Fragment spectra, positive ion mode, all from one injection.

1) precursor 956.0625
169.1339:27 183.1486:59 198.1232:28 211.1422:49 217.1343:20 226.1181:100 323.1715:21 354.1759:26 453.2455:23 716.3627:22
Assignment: Low-mass fragments fit 169.1339 C9H17N2O+. Observed at 5.0 min.

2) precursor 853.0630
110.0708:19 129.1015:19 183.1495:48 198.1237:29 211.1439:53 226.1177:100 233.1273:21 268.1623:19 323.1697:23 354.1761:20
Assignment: Low-mass fragments fit 110.0708 C5H8N3+. Observed at 5.0 min.

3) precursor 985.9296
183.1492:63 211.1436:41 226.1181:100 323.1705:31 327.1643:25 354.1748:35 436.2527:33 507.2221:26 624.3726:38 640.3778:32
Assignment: Unassigned. Observed at 5.0 min.

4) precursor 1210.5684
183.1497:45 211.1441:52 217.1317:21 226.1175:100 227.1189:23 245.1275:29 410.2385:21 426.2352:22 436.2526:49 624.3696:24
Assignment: No annotation. Observed at 5.0 min.

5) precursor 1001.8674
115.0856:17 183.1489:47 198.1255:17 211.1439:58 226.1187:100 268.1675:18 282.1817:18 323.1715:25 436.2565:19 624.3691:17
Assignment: Low-mass fragments fit 115.0856 C5H11N2O+. Observed at 5.0 min.

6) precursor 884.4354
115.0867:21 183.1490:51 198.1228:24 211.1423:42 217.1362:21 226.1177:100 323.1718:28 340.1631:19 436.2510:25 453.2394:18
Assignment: Low-mass fragments fit 115.0867 C5H11N2O+. Observed at 5.0 min.

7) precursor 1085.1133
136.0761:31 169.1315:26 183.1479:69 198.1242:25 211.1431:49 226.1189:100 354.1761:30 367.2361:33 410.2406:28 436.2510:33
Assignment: Low-mass fragments fit 136.0761 C8H10NO+. Observed at 5.1 min.

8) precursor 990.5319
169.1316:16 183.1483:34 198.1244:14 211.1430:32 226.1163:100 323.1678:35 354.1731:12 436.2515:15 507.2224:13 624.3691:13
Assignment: Not annotated. Observed at 5.2 min.

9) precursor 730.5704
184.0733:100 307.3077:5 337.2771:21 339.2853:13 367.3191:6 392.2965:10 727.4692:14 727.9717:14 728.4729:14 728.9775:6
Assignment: Best ion formula, uncertain: C41H81NO7P+. This scan alone may not settle the call. Estimated probability 0.82. Observed at 9.6 min.
Peak formulas, by exact mass: m/z 392.2965 C27H38NO+; m/z 367.3191 C23H43O3+; m/z 337.2771 C24H35N+•; m/z 184.0733 C5H15NO4P+

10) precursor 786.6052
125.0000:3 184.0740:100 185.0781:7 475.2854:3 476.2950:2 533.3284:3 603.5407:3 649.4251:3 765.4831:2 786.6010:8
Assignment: Best ion formula, uncertain: C44H85NO8P+. This scan alone may not settle the call. Estimated probability 0.90. Observed at 9.9 min.
Peak formulas, by exact mass: m/z 786.6010 C44H85NO8P+ precursor; m/z 184.0740 C5H15NO4P+

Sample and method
Organism: Homo sapiens
Acquired on: maXis
Run details: extract: methanol-water (4:1); clinical group: healthy; material: breast milk; method: positive ESI, C18 RP-UPLC, maXis Impact, 10 uL injection
Tags: breast milk, GNPS, SEED CMI
